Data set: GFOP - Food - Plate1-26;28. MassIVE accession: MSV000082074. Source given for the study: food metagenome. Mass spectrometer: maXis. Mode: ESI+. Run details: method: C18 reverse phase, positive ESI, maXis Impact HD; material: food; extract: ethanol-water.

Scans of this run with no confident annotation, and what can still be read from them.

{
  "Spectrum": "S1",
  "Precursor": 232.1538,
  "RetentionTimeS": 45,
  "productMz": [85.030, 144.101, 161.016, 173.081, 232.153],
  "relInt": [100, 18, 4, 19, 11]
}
Mass differences fit C3H9N to 173.081. Tentative composition C11H22NO4+. A better scan would help confirm this.

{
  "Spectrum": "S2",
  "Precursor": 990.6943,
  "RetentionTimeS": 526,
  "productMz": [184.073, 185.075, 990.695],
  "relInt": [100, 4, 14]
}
Likely the lipid PC 52:12 (C60H96NO8P, [M+H]+). (p = 0.85)

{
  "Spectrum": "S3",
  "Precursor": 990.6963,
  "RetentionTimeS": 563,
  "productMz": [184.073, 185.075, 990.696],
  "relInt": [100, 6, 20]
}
Likely the lipid PC 52:12 (C60H96NO8P, [M+H]+). (p = 0.84)

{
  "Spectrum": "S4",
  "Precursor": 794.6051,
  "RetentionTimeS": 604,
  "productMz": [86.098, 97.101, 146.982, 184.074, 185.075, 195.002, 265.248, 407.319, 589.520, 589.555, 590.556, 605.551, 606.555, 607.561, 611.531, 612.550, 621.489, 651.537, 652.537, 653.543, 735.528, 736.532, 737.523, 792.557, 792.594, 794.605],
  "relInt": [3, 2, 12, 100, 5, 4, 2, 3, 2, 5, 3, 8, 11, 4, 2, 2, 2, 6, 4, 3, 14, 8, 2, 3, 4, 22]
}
Mass differences fit C3H9N to 735.528. Likely the lipid PC O-38:5 (C46H84NO7P, [M+H]+). A better scan would help confirm this. (p = 0.78)

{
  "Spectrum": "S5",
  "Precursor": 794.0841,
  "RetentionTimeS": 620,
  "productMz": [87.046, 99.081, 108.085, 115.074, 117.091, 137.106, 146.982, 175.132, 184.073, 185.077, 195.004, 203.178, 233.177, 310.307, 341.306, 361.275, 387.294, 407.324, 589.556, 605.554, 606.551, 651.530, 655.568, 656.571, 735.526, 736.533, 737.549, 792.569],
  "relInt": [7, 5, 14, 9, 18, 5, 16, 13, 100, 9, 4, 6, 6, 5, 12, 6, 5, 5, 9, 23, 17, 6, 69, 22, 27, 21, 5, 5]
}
By mass alone: 117.091 C6H13O2+, 99.081 C6H11O+. No confident formula. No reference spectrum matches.

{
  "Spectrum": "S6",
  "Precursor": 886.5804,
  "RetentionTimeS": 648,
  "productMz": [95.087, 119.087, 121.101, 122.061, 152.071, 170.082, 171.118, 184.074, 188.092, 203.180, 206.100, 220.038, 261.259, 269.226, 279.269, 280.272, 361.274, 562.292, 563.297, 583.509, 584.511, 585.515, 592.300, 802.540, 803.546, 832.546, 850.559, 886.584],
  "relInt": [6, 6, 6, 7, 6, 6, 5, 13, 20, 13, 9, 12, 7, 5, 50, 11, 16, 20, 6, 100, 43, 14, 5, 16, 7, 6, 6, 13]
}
Fragments: 583.509 C39H67O3+, 361.274 C23H37O3+, 279.269 C19H35O+, 188.092 C8H14NO4+. Tentatively CCCCCC=CCC=CCC=CCC=CCCCC(=O)OC(COC=CCCCCCCCCCCCCCC)COP(=O)(O)OCCNCC1(O)OCC(O)C(O)C1O or a related isomer (C47H84NO12P, [M+H]+). Likely class: Glycerophospholipids. (p = 0.67).
Candidates for C47H84NO12P [M+H]+, with the chance of each: CCCCCC=CCC=CCC=CCC=CCCCC(=O)OC(COC=CCCCCCCCCCCCCCC)COP(=O)(O)OCCNCC1(O)OCC(O)C(O)C1O 0.67; none of these 0.33

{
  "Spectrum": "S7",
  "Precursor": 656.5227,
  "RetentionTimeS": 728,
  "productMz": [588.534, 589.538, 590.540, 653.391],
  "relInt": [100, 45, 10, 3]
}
Reads as inorganic or metal-containing ion. (p = 0.80)

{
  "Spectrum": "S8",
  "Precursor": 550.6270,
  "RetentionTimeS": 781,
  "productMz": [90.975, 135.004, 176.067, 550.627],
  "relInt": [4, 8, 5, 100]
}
Tentative composition C38H80N+.
